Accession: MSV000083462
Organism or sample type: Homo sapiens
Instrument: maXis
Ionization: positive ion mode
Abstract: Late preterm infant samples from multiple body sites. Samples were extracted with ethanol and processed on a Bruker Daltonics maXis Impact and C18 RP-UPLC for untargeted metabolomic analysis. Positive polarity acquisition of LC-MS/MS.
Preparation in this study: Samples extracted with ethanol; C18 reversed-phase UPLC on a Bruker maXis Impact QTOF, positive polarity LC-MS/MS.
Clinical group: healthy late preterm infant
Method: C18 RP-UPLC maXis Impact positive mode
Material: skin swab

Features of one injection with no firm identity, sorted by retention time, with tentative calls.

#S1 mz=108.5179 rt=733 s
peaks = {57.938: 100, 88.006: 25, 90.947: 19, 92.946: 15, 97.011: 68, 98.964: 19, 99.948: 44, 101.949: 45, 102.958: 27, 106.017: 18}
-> Reads as inorganic or metal-containing ion. This scan alone may not settle the call. Estimated probability 0.78.

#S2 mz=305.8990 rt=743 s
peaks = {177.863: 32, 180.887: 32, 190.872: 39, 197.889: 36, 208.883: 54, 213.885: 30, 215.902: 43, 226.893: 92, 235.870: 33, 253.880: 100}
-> Reads as inorganic or metal-containing ion. Estimated probability 0.80.

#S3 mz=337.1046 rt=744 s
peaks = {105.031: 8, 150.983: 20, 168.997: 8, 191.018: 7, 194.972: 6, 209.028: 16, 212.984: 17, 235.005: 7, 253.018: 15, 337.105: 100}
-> Best ion formula, uncertain: C18H18NaO5+. This scan alone may not settle the call.

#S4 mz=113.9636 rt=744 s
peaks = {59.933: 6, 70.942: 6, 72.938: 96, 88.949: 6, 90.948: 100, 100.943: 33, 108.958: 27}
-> Reads as inorganic or metal-containing ion. Estimated probability 0.80.

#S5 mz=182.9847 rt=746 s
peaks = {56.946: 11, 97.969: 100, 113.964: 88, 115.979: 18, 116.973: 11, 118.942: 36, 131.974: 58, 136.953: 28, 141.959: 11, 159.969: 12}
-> Reads as inorganic or metal-containing ion. Estimated probability 0.80.

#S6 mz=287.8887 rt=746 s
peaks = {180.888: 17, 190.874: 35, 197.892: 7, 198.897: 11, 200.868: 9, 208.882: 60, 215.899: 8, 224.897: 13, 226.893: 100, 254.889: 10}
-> Reads as inorganic or metal-containing ion. Estimated probability 0.80.
